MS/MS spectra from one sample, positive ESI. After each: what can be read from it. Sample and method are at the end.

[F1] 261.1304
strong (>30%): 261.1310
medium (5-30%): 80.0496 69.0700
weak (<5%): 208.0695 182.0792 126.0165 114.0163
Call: Small ions: 80.0496 C5H6N+, 69.0700 C5H9+. Elutes at 24.3 min.

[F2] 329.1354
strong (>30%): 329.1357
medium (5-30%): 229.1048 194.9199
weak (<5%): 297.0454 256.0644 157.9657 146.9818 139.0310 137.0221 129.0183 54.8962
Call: Best ion formula, uncertain: C17H22NaO5+. A better scan would help confirm this. Elutes at 24.5 min.

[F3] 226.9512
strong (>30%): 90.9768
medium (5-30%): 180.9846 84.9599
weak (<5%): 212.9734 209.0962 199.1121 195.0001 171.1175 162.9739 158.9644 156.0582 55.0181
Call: Reads as inorganic or metal-containing ion. Elutes at 24.5 min.

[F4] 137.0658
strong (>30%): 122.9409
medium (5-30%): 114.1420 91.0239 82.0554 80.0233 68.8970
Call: Reads as inorganic or metal-containing ion. A better scan would help confirm this. Elutes at 24.5 min.

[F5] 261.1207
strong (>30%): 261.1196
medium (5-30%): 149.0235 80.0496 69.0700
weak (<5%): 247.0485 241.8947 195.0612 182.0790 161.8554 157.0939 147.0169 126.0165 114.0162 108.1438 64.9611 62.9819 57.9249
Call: Ion C12H16F3N2O+, likely [M]+ of C12H16F3N2O; structure open. Elutes at 24.5 min.
Fragment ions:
69.0700 C5H9+
80.0496 C5H6N+
114.0162 C2H3F3NO+
126.0165 C3H3F3NO+
147.0169 C5H2F3N2+
157.0939 C5H12F3N2+
182.0790 C7H11F3NO+ (C5H5N lost)
261.1196 C12H16F3N2O+ precursor
Chance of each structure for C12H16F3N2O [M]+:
O=C(NCCCCC[n+]1ccccc1)C(F)(F)F (in silico) 0.21
something else 0.79

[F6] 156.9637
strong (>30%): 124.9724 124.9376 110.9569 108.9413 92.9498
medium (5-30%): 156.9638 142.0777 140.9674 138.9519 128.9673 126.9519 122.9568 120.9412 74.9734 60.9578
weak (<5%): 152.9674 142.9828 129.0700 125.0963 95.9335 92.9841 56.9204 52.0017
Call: Reads as inorganic or metal-containing ion. Elutes at 24.6 min.

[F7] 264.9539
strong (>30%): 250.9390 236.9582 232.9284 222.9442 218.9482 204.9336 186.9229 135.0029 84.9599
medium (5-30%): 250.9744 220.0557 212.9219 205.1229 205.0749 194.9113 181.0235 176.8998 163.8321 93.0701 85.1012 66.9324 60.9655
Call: Reads as inorganic or metal-containing ion. Elutes at 24.7 min.

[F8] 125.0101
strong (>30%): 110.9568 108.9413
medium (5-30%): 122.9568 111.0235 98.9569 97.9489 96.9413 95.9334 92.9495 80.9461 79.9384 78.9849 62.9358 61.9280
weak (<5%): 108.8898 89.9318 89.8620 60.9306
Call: Reads as inorganic or metal-containing ion. Elutes at 24.7 min.

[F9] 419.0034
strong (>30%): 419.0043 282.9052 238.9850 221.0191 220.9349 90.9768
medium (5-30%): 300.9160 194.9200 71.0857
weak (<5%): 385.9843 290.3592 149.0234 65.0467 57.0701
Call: Composition C12H19Cl3NaO8+; not identified further. Some main peaks are unassigned, so the spectrum may be mixed. Elutes at 24.8 min.

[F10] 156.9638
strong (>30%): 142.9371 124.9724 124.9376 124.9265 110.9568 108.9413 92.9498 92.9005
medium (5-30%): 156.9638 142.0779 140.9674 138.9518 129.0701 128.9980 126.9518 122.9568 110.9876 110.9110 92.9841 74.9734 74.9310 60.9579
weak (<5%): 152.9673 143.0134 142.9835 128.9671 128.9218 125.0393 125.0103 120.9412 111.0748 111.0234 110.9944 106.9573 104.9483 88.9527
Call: Reads as inorganic or metal-containing ion. Elutes at 25.1 min.

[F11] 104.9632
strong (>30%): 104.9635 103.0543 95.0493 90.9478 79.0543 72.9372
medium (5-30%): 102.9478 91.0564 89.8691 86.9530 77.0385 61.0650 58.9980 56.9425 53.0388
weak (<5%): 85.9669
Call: Probably not a sample metabolite as such: iron adduct ion, FeCH5O2+. Elutes at 25.4 min.

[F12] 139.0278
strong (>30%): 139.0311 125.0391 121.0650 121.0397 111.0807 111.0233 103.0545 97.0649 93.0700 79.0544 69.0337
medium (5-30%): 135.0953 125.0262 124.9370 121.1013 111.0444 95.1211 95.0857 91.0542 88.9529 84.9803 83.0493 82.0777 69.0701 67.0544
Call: Small ions: 69.0337 C4H5O+. Elutes at 25.5 min.

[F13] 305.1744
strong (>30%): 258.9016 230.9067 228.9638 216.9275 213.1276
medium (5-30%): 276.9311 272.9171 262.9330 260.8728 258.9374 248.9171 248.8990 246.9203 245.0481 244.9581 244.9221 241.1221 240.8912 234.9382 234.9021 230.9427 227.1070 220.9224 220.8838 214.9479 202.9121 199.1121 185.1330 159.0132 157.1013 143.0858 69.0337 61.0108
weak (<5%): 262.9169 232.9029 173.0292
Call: Small ions: 157.1013 C12H13+, 143.0858 C11H11+, 69.0337 C4H5O+. Elutes at 25.6 min.

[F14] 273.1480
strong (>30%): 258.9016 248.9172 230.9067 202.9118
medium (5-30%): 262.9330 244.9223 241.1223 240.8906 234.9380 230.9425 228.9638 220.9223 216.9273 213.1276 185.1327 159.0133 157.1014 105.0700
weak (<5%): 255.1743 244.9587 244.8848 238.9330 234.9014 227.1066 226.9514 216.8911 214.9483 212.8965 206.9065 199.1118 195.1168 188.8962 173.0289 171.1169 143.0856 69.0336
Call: Best ion formula, uncertain: C17H21O3+. A better scan would help confirm this. Some main peaks are unassigned, so the spectrum may be mixed. Elutes at 25.6 min.

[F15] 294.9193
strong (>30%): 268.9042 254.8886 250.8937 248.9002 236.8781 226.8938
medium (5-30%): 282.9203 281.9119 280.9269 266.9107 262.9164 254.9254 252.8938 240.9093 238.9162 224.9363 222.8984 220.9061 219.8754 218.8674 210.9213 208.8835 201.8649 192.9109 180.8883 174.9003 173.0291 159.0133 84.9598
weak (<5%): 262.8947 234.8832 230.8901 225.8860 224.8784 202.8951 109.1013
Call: Reads as inorganic or metal-containing ion. Elutes at 25.6 min.

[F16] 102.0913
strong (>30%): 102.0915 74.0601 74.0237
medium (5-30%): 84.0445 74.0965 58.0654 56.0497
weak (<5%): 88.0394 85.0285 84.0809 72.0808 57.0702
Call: Composition C5H12NO+; not identified further. Elutes at 25.8 min.
Fragment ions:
56.0497 C3H6N+ (C2H6O lost)
57.0702 C4H9+ (CH3NO lost)
58.0654 C3H8N+ (C2H4O lost)
72.0808 C4H10N+ (CH2O lost)
74.0601 C3H8NO+ (C2H4 lost)
74.0965 C4H12N+ (CO lost)
102.0915 C5H12NO+ precursor

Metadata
MS platform: Q Exactive HF
This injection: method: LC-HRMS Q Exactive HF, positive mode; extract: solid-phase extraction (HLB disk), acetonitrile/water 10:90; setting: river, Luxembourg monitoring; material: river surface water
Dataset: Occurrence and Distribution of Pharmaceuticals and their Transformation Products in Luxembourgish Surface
